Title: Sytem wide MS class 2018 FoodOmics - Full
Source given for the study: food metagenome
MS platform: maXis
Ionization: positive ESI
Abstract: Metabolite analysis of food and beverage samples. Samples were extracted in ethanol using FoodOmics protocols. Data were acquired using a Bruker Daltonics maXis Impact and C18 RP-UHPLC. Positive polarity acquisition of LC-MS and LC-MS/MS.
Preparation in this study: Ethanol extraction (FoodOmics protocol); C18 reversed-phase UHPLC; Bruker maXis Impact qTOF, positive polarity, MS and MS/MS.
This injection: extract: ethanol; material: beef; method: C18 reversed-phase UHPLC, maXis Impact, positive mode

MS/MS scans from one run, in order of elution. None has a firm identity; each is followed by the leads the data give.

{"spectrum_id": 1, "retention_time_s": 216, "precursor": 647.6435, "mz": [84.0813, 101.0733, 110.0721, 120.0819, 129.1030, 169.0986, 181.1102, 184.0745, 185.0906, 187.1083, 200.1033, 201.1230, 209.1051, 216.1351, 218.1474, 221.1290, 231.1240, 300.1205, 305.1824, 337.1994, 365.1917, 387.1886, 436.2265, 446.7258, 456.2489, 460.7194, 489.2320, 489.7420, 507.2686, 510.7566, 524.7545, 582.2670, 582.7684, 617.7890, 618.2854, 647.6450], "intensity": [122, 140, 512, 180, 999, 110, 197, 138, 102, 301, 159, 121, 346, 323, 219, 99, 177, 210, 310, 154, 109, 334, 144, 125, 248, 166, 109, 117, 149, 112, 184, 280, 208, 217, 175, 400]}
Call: By mass alone: 120.0819 C8H10N+, 84.0813 C5H10N+. Often a marker: 120.0819 (phenylalanine immonium); isomers are possible. No formula scored well. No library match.

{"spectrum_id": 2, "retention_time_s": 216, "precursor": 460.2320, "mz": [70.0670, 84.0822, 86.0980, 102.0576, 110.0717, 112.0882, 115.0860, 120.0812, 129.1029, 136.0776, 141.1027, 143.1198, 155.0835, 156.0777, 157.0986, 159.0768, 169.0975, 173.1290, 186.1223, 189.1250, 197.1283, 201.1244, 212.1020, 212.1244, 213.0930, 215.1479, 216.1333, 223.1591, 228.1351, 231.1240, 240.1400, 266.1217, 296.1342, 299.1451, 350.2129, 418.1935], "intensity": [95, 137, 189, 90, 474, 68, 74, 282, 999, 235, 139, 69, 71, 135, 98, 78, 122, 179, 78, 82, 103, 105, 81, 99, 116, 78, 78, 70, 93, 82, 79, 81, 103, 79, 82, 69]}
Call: By mass alone: 159.0768 C6H11N2O3+, 120.0812 C8H10N+. Often a marker: 120.0812 (phenylalanine immonium); isomers are possible. No formula scored well. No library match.

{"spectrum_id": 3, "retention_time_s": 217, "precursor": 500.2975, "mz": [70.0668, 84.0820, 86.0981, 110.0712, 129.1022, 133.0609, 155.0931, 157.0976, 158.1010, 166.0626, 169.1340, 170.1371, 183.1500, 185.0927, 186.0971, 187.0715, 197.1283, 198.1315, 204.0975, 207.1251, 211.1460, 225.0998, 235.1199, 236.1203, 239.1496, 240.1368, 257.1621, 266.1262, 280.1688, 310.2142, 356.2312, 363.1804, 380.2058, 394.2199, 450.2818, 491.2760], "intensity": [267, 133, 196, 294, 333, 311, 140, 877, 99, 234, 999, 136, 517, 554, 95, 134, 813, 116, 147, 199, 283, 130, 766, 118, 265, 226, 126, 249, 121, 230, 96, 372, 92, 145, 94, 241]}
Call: By mass alone: 155.0931 C6H11N4O+, 110.0712 C5H8N3+, 84.0820 C5H10N+. Often a marker: 110.0712 (histidine immonium); isomers are possible. Candidate ion formulas, none certain: C24H42N3O8+ (80% of fragment height). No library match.

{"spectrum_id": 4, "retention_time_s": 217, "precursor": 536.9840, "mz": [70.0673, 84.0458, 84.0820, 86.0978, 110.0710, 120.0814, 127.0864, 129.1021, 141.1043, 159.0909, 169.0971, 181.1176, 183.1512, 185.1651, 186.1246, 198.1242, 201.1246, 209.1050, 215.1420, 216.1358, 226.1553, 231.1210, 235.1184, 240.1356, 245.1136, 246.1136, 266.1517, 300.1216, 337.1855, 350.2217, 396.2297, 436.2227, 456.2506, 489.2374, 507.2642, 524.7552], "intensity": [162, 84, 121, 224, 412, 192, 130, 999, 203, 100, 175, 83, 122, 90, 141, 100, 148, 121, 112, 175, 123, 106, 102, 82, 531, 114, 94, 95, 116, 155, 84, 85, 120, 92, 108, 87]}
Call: By mass alone: 120.0814 C8H10N+, 110.0710 C5H8N3+, 86.0978 C5H12N+, 84.0820 C5H10N+. Often a marker: 120.0814 (phenylalanine immonium), 110.0710 (histidine immonium); isomers are possible. No formula scored well. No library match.

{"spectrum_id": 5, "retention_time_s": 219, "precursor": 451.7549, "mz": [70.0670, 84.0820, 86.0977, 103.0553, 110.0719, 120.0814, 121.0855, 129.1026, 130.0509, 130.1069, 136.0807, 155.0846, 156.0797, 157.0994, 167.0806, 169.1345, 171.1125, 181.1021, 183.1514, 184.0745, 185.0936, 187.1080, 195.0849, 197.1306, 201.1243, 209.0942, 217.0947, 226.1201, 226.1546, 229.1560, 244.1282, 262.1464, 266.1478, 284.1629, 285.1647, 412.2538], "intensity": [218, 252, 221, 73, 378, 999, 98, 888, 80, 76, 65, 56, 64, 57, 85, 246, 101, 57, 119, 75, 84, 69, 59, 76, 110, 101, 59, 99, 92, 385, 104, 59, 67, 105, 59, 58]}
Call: By mass alone: 130.0509 C5H8NO3+, 120.0814 C8H10N+, 103.0553 C8H7+, 86.0977 C5H12N+, 84.0820 C5H10N+. Often a marker: 120.0814 (phenylalanine immonium), 84.0820 (lysine or pipecolate immonium); isomers are possible. No formula scored well. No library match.

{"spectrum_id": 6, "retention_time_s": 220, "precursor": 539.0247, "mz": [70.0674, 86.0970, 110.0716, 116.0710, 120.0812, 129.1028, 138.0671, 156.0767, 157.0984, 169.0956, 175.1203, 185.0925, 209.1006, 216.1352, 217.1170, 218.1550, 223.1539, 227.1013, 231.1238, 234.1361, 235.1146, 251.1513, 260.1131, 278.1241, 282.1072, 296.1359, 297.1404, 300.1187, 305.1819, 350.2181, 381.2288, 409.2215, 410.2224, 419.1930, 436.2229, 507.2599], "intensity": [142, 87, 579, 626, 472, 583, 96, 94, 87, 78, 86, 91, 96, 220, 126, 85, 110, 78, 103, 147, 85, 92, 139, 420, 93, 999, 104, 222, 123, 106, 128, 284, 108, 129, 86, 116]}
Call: By mass alone: 156.0767 C6H10N3O2+, 120.0812 C8H10N+, 116.0710 C5H10NO2+, 110.0716 C5H8N3+, 86.0970 C5H12N+. Often a marker: 120.0812 (phenylalanine immonium), 110.0716 (histidine immonium); isomers are possible. No formula scored well. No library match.

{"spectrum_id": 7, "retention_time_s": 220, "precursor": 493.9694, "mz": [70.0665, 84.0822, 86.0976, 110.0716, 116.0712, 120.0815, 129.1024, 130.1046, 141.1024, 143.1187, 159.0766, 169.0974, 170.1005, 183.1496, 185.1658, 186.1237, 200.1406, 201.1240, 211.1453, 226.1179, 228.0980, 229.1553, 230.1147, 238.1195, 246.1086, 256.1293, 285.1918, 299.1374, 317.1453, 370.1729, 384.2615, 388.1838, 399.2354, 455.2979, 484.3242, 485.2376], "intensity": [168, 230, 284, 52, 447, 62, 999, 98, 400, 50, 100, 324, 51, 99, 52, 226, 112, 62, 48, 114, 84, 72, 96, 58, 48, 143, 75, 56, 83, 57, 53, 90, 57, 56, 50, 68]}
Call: By mass alone: 159.0766 C6H11N2O3+, 120.0815 C8H10N+, 116.0712 C5H10NO2+, 110.0716 C5H8N3+, 86.0976 C5H12N+. Often a marker: 86.0976 (leucine or isoleucine immonium); isomers are possible. No formula scored well. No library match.

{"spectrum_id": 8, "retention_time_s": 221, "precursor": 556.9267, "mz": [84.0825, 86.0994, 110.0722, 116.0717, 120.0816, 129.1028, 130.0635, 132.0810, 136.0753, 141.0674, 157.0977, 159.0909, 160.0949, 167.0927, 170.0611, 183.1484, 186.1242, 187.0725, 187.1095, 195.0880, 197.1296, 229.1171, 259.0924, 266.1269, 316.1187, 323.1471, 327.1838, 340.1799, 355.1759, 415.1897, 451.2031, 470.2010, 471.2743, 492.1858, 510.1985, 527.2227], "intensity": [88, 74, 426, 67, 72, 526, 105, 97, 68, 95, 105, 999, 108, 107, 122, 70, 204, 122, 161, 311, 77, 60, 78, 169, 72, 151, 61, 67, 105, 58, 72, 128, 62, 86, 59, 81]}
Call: By mass alone: 132.0810 C9H10N+, 120.0816 C8H10N+, 116.0717 C5H10NO2+. No formula scored well. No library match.
